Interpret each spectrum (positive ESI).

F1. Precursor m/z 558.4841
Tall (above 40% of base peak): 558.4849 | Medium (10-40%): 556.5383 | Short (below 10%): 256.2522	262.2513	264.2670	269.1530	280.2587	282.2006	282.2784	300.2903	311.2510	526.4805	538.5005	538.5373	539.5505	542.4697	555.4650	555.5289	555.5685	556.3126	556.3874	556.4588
Best ion formula, uncertain: C36H64NO3+. This scan alone may not settle the call. Retention 9.1 min.

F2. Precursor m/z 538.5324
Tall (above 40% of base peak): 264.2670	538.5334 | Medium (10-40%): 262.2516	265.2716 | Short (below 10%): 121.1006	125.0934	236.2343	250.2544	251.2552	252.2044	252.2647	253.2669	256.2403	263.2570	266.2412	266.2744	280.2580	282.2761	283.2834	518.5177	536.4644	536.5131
Formula candidates: C38H68N+ (score 0.52, explains 47%). Under C38H68N+: fragments: 264.2670 C18H34N+, 262.2516 C18H32N+, 236.2343 C16H30N+. Retention 9.1 min.

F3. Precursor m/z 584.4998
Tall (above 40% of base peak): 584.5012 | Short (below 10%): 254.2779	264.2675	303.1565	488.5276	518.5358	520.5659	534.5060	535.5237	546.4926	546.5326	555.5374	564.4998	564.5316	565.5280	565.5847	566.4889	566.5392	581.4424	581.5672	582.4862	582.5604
Best ion formula, uncertain: C38H66NO3+. This scan alone may not settle the call. Retention 9.1 min.

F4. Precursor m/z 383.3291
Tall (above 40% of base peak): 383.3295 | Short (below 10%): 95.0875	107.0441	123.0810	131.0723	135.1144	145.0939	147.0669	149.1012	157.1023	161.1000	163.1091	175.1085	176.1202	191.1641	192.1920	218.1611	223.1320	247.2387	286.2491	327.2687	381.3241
Best ion formula, uncertain: C27H43O+. This scan alone may not settle the call. Retention 9.1 min.

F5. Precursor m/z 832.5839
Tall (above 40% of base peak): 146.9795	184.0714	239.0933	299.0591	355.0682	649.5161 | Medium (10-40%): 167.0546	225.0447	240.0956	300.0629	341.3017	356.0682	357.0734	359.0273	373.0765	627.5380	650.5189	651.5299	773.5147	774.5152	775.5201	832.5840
Best ion formula, uncertain: C46H84NNaO8P+. Class: Glycerophospholipids. This scan alone may not settle the call. Retention 9.2 min.
Annotated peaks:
  341.3017 = C21H41O3+
  627.5380 = C36H77NaO4P+
  775.5201 = C43H77NaO8P+
  832.5840 = C46H84NNaO8P+ (precursor)

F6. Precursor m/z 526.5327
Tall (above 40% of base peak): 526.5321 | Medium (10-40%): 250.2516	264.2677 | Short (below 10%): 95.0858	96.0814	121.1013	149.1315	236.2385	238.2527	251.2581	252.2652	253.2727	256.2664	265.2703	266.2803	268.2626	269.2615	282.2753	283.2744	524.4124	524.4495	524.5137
Formula candidates: C37H68N+ (score 0.73, explains 68%). Under C37H68N+: main product ions: 264.2677 C18H34N+, 252.2652 C17H34N+, 250.2516 C17H32N+, 238.2527 C16H32N+. Retention 9.2 min.

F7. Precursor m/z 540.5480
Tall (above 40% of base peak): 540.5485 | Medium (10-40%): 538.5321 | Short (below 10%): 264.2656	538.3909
Reads as inorganic or metal-containing ion. This scan alone may not settle the call. Retention 9.2 min.

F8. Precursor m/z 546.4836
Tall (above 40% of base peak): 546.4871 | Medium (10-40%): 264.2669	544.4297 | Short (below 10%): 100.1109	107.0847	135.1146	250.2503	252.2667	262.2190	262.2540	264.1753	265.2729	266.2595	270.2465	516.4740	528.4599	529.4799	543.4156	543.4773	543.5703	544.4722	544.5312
Best ion formula, uncertain: C35H64NO3+. This scan alone may not settle the call. Retention 9.2 min.

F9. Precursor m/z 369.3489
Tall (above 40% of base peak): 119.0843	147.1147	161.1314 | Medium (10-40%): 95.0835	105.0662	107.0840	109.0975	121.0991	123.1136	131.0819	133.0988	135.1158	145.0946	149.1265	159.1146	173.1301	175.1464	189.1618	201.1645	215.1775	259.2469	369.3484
Composition C27H45+; not identified further. This scan alone may not settle the call. Retention 9.3 min.
Annotated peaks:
  107.0840 = C8H11+
  119.0843 = C9H11+
  121.0991 = C9H13+
  135.1158 = C10H15+
  147.1147 = C11H15+
  159.1146 = C12H15+
  161.1314 = C12H17+
  173.1301 = C13H17+
  175.1464 = C13H19+
  189.1618 = C14H21+
  201.1645 = C15H21+
  215.1775 = C16H23+
  369.3484 = C27H45+ (precursor)

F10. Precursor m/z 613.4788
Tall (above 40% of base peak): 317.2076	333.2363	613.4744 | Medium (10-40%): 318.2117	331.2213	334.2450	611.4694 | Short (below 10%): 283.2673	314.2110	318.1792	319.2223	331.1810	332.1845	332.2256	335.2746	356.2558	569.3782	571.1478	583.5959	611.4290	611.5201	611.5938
Best ion formula, uncertain: C39H65O5+. This scan alone may not settle the call. Retention 9.3 min.

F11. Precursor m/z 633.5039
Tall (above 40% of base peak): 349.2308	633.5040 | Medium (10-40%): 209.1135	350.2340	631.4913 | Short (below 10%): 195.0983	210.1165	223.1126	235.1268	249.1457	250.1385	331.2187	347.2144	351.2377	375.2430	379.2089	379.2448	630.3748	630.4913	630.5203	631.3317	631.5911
Best ion formula, uncertain: C39H69O6+. This scan alone may not settle the call. Much of the strong signal is not assigned to this ion. Retention 9.3 min.

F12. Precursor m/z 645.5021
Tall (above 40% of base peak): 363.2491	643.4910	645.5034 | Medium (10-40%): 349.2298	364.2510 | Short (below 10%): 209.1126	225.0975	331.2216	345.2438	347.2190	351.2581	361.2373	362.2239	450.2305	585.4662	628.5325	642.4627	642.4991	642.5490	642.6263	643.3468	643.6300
Best ion formula, uncertain: C38H70NaO6+. This scan alone may not settle the call. Retention 9.3 min.

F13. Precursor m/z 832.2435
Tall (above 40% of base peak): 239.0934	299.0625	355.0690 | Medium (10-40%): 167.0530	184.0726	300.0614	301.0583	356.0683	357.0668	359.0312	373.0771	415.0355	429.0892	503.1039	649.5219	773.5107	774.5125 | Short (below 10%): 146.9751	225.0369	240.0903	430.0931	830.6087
Reads as siloxane background ion. Retention 9.4 min.

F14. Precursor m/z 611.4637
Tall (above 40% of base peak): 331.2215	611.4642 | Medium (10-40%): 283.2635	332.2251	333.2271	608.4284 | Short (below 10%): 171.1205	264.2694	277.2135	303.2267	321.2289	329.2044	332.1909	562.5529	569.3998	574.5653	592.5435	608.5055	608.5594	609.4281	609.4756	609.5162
Likely formula C37H64O5 ([M+Na]+, ion C37H64NaO5+). This scan alone may not settle the call. Retention 9.4 min.
Annotated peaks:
  283.2635 = C18H35O2+
  303.2267 = C18H32NaO2+
  329.2044 = C19H30NaO3+
  331.2215 = C19H32NaO3+
  611.4642 = C37H64NaO5+ (precursor)

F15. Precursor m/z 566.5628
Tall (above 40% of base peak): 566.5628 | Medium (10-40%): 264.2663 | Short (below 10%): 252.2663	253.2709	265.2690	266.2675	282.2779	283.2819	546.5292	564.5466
Formula candidates: C40H72N+ (score 0.53, explains 52%). Under C40H72N+: peaks explained: 264.2663 C18H34N+, 252.2663 C17H34N+. Retention 9.4 min.

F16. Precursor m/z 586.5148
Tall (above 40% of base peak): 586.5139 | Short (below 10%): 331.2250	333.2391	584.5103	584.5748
Best ion formula, uncertain: C38H68NO3+. This scan alone may not settle the call. Retention 9.5 min.

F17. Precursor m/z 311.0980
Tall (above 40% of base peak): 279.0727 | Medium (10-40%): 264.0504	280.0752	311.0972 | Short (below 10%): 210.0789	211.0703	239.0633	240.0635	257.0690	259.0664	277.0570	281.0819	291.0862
Tentatively COC(=O)c1cccnc1Nc1cccc(C(F)(F)F)c1C (C15H13F3N2O2, [M+H]+). Retention 9.5 min.
Candidates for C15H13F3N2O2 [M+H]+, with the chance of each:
  COC(=O)c1cccnc1Nc1cccc(C(F)(F)F)c1C: 0.70
  something else: 0.30
Annotated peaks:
  279.0727 = C14H10F3N2O+
  311.0972 = C15H14F3N2O2+ (precursor)

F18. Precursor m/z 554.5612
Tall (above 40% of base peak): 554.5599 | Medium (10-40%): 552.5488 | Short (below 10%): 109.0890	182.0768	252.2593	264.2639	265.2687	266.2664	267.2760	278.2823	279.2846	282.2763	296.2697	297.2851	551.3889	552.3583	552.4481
Formula candidates: C39H72N+ (score 0.16, explains 37%). Retention 9.6 min.

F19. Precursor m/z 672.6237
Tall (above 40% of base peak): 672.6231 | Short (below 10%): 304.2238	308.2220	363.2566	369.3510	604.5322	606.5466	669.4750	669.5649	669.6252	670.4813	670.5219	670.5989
Reads as inorganic or metal-containing ion. This scan alone may not settle the call. Retention 9.6 min.

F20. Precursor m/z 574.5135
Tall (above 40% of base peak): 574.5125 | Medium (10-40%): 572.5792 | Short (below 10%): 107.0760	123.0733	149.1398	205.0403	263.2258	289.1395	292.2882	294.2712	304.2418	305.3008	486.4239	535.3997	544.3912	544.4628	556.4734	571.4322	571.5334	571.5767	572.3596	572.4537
Best ion formula, uncertain: C35H69NNaO3+. Another ion of the same compound would help confirm this. Retention 9.6 min.

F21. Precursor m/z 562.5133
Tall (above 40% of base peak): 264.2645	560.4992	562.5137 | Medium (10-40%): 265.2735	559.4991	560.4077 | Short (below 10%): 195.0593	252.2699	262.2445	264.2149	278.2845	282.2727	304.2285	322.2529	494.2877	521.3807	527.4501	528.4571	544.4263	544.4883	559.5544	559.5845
Best ion formula, uncertain: C36H68NO3+. This scan alone may not settle the call. Retention 9.6 min.

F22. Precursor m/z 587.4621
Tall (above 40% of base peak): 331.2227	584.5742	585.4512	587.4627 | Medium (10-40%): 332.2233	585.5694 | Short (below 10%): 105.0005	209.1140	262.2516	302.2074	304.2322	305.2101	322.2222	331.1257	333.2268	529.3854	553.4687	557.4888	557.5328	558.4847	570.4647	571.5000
Best ion formula, uncertain: C35H64NaO5+. This scan alone may not settle the call. Retention 9.7 min.

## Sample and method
Source given for the study: animalia
Acquired on: maXis
Preparation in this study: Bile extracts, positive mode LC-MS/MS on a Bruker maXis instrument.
Method: positive mode LC-MS/MS, maXis
Material: bile
Dataset: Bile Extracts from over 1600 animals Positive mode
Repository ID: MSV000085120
